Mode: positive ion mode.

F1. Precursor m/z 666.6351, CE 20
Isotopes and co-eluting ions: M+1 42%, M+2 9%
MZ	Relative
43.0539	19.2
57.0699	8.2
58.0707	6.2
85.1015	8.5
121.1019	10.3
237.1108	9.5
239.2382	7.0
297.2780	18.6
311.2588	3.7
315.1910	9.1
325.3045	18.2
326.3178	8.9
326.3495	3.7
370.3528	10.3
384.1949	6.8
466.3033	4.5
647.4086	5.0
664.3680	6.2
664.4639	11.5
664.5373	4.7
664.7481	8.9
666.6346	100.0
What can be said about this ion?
Best ion formula, uncertain: C42H84NO4+. A better scan would help confirm this. RT 18.0 min.

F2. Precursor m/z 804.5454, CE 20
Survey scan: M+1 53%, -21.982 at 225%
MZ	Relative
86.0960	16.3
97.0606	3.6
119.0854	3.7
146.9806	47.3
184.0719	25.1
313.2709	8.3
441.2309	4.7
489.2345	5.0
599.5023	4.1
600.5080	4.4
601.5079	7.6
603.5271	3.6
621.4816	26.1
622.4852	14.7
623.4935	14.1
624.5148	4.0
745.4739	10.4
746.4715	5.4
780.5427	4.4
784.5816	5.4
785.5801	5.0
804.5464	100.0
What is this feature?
Best ion formula, uncertain: C46H79NO8P+. Class: Glycerophospholipids. RT 18.0 min.
Peak formulas, by exact mass: 804.5464 precursor; 746.4715 C42H69NO8P+ (C4H10 lost); 745.4739 C43H70O8P+ (C3H9N lost); 313.2709 C19H37O3+; 184.0719 C5H15NO4P+; 119.0854 C9H11+; 86.0960 C5H12N+

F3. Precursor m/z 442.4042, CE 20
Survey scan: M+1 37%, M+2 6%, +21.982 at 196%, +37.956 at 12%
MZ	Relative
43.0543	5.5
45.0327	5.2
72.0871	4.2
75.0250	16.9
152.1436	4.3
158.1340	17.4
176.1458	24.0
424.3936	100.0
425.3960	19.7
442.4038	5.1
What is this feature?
Formula candidates: C27H56NOS+ 0.26. Losses from the precursor: H2O to 424.3936. Low-mass fragments fit 45.0327 C2H5O+, 43.0543 C3H7+. RT 18.0 min.

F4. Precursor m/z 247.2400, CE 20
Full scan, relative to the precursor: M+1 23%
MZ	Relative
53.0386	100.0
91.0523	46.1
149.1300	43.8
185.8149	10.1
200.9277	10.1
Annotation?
The ion is C18H31+. A better scan would help confirm this. RT 18.0 min.

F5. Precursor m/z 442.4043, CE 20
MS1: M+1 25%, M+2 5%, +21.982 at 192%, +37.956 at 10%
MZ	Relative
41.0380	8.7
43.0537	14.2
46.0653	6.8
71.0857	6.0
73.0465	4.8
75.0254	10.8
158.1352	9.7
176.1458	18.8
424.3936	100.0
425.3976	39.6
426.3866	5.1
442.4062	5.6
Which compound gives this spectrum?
Losses from the precursor: H2O to 424.3936. Low-mass fragments fit 46.0653 C2H8N+, 43.0537 C3H7+, 41.0380 C3H5+. RT 18.0 min.

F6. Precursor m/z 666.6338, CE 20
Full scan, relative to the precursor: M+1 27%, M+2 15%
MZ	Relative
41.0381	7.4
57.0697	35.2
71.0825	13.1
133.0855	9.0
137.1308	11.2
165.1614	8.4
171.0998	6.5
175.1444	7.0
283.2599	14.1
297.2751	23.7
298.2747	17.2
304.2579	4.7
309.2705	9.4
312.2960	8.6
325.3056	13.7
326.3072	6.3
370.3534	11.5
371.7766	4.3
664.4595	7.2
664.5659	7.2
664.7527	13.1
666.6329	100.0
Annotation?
Best ion formula, uncertain: C42H84NO4+. RT 18.0 min.

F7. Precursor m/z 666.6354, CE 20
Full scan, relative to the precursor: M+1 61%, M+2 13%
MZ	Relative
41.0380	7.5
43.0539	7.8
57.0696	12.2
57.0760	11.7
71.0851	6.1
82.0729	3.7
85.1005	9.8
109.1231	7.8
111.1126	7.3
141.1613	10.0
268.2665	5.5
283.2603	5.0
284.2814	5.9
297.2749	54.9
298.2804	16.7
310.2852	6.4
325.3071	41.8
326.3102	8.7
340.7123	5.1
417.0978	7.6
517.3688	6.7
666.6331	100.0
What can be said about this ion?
Best ion formula, uncertain: C42H84NO4+. A better scan would help confirm this. RT 18.0 min.

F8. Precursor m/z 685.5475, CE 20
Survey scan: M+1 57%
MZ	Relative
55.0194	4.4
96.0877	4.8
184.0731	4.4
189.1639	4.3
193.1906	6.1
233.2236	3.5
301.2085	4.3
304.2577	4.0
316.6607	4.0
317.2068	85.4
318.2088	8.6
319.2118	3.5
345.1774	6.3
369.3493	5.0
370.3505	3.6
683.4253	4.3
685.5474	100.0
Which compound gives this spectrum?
Best ion formula, uncertain: C45H74NaO3+. A better scan would help confirm this. RT 18.1 min.
Peak formulas, by exact mass: 685.5474 precursor; 369.3493 C27H45+; 317.2068 C18H30NaO3+
Chance of each structure for C45H74O3 [M+Na]+: CCCc1oc(CCCCCCCCC(=O)OC2CCC3(C)C(=CCC4C3CCC3(C)C(C(C)CCCC(C)C)CCC43)C2)c(C)c1C, p=0.08; CCCCCc1oc(CCCCCCC(=O)OC2CCC3(C)C(=CCC4C3CCC3(C)C(C(C)CCCC(C)C)CCC43)C2)c(C)c1C, p=0.04; other, p=0.88

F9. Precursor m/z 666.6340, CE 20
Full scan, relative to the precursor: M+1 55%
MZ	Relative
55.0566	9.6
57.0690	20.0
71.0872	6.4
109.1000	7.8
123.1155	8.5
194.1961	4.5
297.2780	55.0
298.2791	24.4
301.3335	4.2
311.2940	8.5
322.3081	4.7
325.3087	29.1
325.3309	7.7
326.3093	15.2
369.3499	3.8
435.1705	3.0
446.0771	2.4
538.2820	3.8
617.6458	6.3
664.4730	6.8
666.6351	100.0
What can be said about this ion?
Best ion formula, uncertain: C42H84NO4+. RT 18.1 min.

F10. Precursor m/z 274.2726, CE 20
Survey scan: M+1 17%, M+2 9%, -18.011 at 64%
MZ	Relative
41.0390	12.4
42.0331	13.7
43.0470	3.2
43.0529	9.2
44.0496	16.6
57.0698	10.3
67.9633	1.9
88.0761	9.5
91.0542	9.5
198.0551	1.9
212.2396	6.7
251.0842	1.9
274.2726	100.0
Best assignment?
C16H36NO2+; most likely C16H35NO2 as [M+H]+. No structure assigned. A better scan would help confirm this. RT 18.1 min.
Peak formulas, by exact mass: 274.2726 precursor; 57.0698 C4H9+; 44.0496 C2H6N+; 42.0331 C2H4N+; 41.0390 C3H5+

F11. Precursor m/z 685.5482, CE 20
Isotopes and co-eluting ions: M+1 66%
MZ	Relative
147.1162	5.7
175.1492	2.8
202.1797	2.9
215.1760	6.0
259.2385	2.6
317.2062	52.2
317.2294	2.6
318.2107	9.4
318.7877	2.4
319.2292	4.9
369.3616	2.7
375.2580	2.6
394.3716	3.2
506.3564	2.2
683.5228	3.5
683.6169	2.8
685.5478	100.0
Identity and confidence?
Best ion formula, uncertain: C45H74NaO3+. A better scan would help confirm this. RT 18.1 min.
Peak formulas, by exact mass: 685.5478 precursor; 317.2062 C18H30NaO3+; 147.1162 C11H15+
Chance of each structure for C45H74O3 [M+Na]+: CCCc1oc(CCCCCCCCC(=O)OC2CCC3(C)C(=CCC4C3CCC3(C)C(C(C)CCCC(C)C)CCC43)C2)c(C)c1C, p=0.08; CCCCCc1oc(CCCCCCC(=O)OC2CCC3(C)C(=CCC4C3CCC3(C)C(C(C)CCCC(C)C)CCC43)C2)c(C)c1C, p=0.04; other, p=0.88

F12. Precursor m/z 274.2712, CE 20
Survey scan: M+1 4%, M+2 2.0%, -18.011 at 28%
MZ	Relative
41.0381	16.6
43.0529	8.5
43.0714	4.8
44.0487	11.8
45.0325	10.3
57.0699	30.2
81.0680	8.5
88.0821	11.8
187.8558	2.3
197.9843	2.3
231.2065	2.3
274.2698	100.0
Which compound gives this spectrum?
Formula candidates: C16H36NO2+ 0.64. Assuming C16H36NO2+: main product ions: 57.0699 C4H9+, 45.0325 C2H5O+, 44.0487 C2H6N+, 41.0381 C3H5+. RT 18.1 min.

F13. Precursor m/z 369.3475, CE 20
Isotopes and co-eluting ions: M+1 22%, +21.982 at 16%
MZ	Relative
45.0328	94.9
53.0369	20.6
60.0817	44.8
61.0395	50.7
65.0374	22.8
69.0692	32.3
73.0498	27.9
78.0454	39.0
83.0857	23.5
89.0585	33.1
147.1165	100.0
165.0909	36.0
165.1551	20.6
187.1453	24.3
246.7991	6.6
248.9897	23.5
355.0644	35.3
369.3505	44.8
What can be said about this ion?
Best ion formula, uncertain: C27H45+. Possibly formed in the source. RT 18.1 min.

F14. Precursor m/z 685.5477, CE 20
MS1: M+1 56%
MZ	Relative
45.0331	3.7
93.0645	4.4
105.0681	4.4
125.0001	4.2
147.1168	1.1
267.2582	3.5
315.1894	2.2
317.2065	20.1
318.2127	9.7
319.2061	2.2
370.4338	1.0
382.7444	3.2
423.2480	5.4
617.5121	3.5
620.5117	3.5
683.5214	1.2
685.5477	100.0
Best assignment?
Best ion formula, uncertain: C45H74NaO3+. A better scan would help confirm this. RT 18.1 min.

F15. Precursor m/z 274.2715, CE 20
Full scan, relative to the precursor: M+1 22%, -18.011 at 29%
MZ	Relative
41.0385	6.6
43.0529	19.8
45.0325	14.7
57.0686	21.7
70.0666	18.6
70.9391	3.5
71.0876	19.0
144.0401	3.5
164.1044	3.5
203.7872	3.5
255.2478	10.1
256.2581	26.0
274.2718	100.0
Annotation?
Best ion formula, uncertain: C16H36NO2+. RT 18.1 min.

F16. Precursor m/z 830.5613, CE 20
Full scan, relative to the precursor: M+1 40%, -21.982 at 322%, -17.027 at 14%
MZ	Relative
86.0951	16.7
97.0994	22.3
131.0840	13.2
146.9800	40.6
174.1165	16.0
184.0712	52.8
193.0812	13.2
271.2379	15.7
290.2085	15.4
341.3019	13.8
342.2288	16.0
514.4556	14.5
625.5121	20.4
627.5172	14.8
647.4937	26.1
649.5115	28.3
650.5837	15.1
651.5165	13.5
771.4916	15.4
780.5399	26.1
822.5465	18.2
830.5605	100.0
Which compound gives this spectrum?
Losses from the precursor: C3H9N to 771.4916. RT 18.1 min.

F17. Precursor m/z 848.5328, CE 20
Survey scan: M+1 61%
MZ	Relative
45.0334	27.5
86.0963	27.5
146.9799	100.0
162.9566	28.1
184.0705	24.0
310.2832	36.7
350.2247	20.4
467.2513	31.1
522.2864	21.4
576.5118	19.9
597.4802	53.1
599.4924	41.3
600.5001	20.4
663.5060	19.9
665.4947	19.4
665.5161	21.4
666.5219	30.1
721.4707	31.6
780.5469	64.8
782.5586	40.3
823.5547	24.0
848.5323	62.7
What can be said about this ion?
Low-mass fragments fit 86.0963 C5H12N+, 45.0334 C2H5O+. RT 18.1 min.

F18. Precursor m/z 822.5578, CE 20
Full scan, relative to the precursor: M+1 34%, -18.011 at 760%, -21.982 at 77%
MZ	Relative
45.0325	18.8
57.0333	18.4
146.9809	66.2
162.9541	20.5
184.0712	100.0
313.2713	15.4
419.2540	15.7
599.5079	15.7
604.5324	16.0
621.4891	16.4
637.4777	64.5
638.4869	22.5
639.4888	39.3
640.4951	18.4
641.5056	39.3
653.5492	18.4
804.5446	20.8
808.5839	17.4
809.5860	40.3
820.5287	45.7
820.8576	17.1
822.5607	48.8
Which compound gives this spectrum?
Best ion formula, uncertain: C46H81NO9P+. The call may need more than this one scan. RT 18.1 min.

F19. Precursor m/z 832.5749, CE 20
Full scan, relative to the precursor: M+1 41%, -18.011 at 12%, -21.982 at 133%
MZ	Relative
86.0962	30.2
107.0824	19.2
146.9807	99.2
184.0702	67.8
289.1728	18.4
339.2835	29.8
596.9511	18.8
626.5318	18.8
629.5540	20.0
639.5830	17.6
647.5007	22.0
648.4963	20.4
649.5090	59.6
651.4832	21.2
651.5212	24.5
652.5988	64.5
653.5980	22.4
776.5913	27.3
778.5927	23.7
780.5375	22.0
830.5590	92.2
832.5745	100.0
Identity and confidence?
Best ion formula, uncertain: C46H84NNaO8P+. A better scan would help confirm this. RT 18.1 min.
Peak formulas, by exact mass: 832.5745 precursor; 652.5988 C44H78NO2+; 651.4832 C40H69NaO3P+; 647.5007 C43H67O4+; 339.2835 C19H40NaO3+; 146.9807 C2H5NaO4P+; 86.0962 C5H12N+

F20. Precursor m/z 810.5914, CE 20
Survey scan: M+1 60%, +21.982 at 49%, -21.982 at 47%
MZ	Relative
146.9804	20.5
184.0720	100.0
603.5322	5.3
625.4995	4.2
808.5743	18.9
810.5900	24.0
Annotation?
C46H85NO8P+; most likely C46H84NO8P as [M+H]+. No structure assigned. A better scan would help confirm this. RT 18.1 min.
Peak formulas, by exact mass: 810.5900 precursor; 603.5322 C39H71O4+; 184.0720 C5H15NO4P+

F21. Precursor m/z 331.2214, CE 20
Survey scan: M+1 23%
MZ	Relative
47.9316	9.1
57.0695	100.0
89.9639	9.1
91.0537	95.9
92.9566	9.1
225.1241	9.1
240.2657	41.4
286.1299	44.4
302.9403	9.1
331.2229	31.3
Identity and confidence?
Low-mass fragments fit 91.0537 C7H7+, 57.0695 C4H9+. Commonly read as 91.0537 (benzyl or tropylium), though other structures fit. RT 18.1 min.

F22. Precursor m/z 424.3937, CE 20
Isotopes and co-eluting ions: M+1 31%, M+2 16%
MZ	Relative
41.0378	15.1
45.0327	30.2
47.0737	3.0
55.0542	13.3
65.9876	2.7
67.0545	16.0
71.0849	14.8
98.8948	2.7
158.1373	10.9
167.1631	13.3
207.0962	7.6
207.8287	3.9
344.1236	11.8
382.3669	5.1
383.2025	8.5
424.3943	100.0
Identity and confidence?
Low-mass fragments fit 71.0849 C5H11+, 55.0542 C4H7+, 45.0327 C2H5O+, 41.0378 C3H5+. RT 18.1 min.

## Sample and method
Organism: Homo sapiens
Mass spectrometer: Bruker TIMS tof MS
Material: urine
Extract: FASP residue (concentrate)
Sample: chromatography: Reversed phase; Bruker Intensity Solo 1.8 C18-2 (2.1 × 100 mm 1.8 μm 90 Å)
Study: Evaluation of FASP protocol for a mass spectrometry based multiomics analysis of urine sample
